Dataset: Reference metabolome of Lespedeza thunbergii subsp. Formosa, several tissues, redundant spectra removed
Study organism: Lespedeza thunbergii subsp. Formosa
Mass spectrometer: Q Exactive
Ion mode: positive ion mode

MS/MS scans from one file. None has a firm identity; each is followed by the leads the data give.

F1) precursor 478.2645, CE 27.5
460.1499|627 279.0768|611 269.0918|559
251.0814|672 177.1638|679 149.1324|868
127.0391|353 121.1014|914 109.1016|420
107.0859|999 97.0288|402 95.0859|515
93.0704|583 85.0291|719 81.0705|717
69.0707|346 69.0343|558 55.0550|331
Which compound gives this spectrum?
Ion formula probably C22H40NO10+. Confidence 0.53.

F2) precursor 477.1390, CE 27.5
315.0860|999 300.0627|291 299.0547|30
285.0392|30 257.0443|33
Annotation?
Precursor loses C6H10O5 to 315.0860. [M+H]+ of C23H24O11; probably cirsimarin, COc1cc2oc(-c3ccc(OC4OC(CO)C(O)C(O)C4O)cc3)cc(=O)c2c(O)c1OC or a near isomer. Likely class: Flavonoids. Confidence 0.78.

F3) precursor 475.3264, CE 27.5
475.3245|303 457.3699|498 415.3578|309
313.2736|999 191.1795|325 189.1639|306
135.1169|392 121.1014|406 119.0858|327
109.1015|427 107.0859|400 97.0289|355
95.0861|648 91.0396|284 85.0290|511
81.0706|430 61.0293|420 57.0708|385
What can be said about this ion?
Precursor loses C6H10O5 to 313.2736. Low-mass fragments fit 95.0861 C7H11+, 85.0290 C4H5O2+, 81.0706 C6H9+. Ranked ion formulas (unconfirmed): C25H47O8+ 0.61. If right, neutral C25H46O8, [M+H]+. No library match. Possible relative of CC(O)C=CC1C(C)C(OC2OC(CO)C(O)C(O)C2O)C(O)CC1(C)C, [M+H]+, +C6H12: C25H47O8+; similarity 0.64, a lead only.

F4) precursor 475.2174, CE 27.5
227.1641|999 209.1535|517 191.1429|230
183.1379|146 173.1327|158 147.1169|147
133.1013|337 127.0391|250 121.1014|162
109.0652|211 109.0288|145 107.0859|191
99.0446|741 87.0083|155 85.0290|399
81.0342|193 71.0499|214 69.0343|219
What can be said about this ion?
C22H35O11+; most likely C22H34O11 as [M+H]+. No structure assigned. Confidence 0.82.

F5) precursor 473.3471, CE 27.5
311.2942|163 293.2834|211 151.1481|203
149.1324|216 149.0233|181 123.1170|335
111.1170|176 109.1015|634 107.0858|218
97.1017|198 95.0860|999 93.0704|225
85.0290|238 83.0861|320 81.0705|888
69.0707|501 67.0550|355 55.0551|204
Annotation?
Precursor loses C6H10O5 to 311.2942, C6H12O6 to 293.2834. Low-mass fragments fit 109.1015 C8H13+, 95.0860 C7H11+, 81.0705 C6H9+. Ranked ion formulas (unconfirmed): C26H49O7+ 0.71. If right, neutral C26H48O7, [M+H]+. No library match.

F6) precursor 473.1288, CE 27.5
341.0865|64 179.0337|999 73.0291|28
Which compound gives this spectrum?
Ion formula probably C20H25O13+. Likely class: Coumarins and derivatives. Confidence 0.87.
Structure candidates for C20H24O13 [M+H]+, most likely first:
- O=c1ccc2c(O)cc(OC3OC(COC4OC(CO)C(O)C4O)C(O)C(O)C3O)cc2o1 (12%)
- O=c1ccc2cc(OC3OC(COC4OCC(O)(CO)C4O)C(O)C(O)C3O)c(O)cc2o1 (4%)
- something else (84%)

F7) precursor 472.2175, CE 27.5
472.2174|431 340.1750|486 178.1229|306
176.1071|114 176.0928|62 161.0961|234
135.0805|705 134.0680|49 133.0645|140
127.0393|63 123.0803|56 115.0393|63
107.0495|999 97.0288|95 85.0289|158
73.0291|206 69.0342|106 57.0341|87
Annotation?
Precursor loses C5H8O4 to 340.1750. Ion formula probably C22H34NO10+. Confidence 0.82.

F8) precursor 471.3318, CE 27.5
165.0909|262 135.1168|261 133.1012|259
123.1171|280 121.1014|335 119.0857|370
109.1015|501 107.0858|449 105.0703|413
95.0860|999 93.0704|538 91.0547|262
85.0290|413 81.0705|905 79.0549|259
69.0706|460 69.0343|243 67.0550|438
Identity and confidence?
Low-mass fragments fit 95.0860 C7H11+, 93.0704 C7H9+, 81.0705 C6H9+. Ranked ion formulas (unconfirmed): C26H47O7+ 0.68. If right, neutral C26H46O7, [M+H]+. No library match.
